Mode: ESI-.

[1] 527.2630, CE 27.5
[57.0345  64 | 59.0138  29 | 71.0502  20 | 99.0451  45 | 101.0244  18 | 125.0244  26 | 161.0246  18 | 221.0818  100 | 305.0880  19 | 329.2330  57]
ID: Ranked ion formulas (unconfirmed): C23H44O11P- 0.82. If right, neutral C23H45O11P, [M-H]-. If C23H44O11P-: peaks explained: 329.2330 C18H33O5-, 221.0818 C12H13O4-, 161.0246 C9H5O3-, 125.0244 C6H5O3-, 101.0244 C4H5O3-, 99.0451 C5H7O2-, 71.0502 C4H7O-, 59.0138 C2H3O2-, 57.0345 C3H5O-. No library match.

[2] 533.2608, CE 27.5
[57.0345  54 <C3H5O-> | 59.0138  74 <C2H3O2-> | 71.0138  22 <C3H3O2-> | 80.9168  100 | 89.0245  20 <C3H5O3-> | 99.0452  66 <C5H7O2-> | 101.0244  27 <C4H5O3-> | 125.0244  25 <C6H5O3-> | 371.2080  19 <C19H31O7-> | 389.2184  19 <C19H33O8->]
ID: C25H41O12-; most likely C25H42O12 as [M-H]-. No structure assigned.

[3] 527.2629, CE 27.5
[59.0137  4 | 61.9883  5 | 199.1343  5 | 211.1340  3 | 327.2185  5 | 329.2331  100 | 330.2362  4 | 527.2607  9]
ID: No formula scored well. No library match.

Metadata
Organism listed for the study: Pinellia ternata
Mass spectrometer: Q Exactive
Data set: Reference metabolome of Pinellia ternata, several tissues, redundant spectra removed
